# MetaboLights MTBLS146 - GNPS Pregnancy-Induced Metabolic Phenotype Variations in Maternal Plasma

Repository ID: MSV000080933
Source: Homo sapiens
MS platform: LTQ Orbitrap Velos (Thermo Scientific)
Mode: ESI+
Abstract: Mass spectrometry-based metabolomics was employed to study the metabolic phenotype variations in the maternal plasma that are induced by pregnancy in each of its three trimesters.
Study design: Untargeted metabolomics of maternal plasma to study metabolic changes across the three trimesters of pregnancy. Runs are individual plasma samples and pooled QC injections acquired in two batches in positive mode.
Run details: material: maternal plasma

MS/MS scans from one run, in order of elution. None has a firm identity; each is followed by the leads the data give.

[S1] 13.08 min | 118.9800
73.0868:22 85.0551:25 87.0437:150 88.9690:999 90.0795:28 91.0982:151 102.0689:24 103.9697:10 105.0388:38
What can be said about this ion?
Likely inorganic or metal-containing ion. This scan alone may not settle the call. (p = 0.78)

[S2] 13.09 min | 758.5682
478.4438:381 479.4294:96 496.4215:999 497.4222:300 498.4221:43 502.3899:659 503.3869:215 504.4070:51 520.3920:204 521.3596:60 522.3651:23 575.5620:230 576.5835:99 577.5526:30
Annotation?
Tentative composition C42H81NO8P+. This scan alone may not settle the call.

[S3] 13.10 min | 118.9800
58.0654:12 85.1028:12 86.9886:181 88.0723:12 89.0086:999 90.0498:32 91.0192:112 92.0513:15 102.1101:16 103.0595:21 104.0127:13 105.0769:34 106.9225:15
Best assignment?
Likely inorganic or metal-containing ion. This scan alone may not settle the call. (p = 0.78)

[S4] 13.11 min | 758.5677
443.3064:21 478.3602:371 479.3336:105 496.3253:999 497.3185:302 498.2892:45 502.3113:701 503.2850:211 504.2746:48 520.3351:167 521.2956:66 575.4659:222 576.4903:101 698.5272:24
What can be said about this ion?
Tentative composition C42H81NO8P+.

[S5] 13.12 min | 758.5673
422.3928:17 478.3898:360[C29H52NO4+] 479.4106:110[C30H55O4+] 496.3903:999[C29H55NO3P+] 497.4026:289 498.3936:38 502.3915:660 503.3685:242 504.4117:57 520.3543:158 521.3818:71 575.5872:242 576.5584:114 577.6469:18
What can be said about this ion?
Tentative composition C42H81NO8P+. This scan alone may not settle the call. (p = 0.76)

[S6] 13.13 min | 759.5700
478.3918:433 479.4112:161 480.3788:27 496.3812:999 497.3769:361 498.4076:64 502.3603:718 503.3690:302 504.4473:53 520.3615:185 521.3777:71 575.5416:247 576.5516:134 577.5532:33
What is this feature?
Tentative composition C42H81NO8P+. What was isolated is the M+1 isotope of that ion.

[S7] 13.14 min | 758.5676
422.3367:26 478.3970:423 479.4052:103 496.3742:999[C25H55NO6P+] 497.3743:310[C29H54O4P+] 498.3879:47[C25H57NO6P+] 502.3732:704 503.3495:213[C27H52O6P+] 504.3887:43 520.3755:175[C27H55NO6P+] 521.3712:67 575.5533:261[C35H76O3P+ (loss of C7H5NO5)] 576.5187:106 577.5325:33
Best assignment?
Tentatively the lipid PC 34:2 (C42H80NO8P, [M+H]+). This scan alone may not settle the call. (p = 0.57)

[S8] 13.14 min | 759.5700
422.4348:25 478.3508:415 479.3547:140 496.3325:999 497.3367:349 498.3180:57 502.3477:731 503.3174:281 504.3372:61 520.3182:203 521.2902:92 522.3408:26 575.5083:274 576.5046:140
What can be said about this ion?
Tentative composition C42H81NO8P+. What was isolated is the M+1 isotope of that ion. (p = 0.57)

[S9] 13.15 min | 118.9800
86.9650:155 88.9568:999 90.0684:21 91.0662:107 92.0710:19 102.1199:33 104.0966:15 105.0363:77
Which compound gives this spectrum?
Likely inorganic or metal-containing ion. This scan alone may not settle the call. (p = 0.78)

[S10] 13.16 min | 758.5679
422.4013:24 478.3594:412 479.3530:120 496.3337:999 497.3295:304 498.4167:58[C29H56NO5+] 502.3280:719[C26H49NO6P+] 503.3105:248[C26H48O7P+] 504.2850:54 520.3184:186 521.3190:77 575.5176:290 576.4975:106[C36H66NO4+ (loss of C6H15O4P)] 577.4617:23
Identity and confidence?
Tentative composition C42H81NO8P+. This scan alone may not settle the call. (p = 0.71)

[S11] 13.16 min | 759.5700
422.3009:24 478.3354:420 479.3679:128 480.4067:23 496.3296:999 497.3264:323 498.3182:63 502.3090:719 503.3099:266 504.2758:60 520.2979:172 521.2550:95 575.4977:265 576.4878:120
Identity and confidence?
Tentative composition C42H81NO8P+. What was isolated is the M+1 isotope of that ion. (p = 0.68)

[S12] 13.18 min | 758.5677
422.4037:23 478.3244:375 479.3486:117[C25H52O6P+] 496.3148:999 497.3071:279 498.3171:51 502.3082:692 503.3096:245 504.2801:41 520.2980:188 521.2921:70 575.4939:225 576.4857:124 698.4673:26
What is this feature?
Tentative composition C42H81NO8P+. This scan alone may not settle the call. (p = 0.67)

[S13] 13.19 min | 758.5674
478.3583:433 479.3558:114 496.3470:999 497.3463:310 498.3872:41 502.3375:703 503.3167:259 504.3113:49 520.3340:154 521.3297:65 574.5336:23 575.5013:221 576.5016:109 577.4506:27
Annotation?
Tentative composition C42H81NO8P+.

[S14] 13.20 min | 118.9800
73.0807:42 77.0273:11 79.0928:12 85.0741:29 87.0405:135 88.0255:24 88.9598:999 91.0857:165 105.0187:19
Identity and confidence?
Likely inorganic or metal-containing ion. This scan alone may not settle the call. (p = 0.78)

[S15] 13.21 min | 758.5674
443.3770:27 478.3915:380[C29H52NO4+] 479.3751:90[C29H51O5+] 496.3720:999[C25H55NO6P+] 497.3700:308 498.3673:51 502.3627:716[C27H53NO5P+] 503.3743:241 504.3826:48[C27H55NO5P+] 520.3514:189 521.3311:62 575.5647:231 576.5626:113 698.5490:29
What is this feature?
Tentative composition C42H81NO8P+. This scan alone may not settle the call. (p = 0.74)
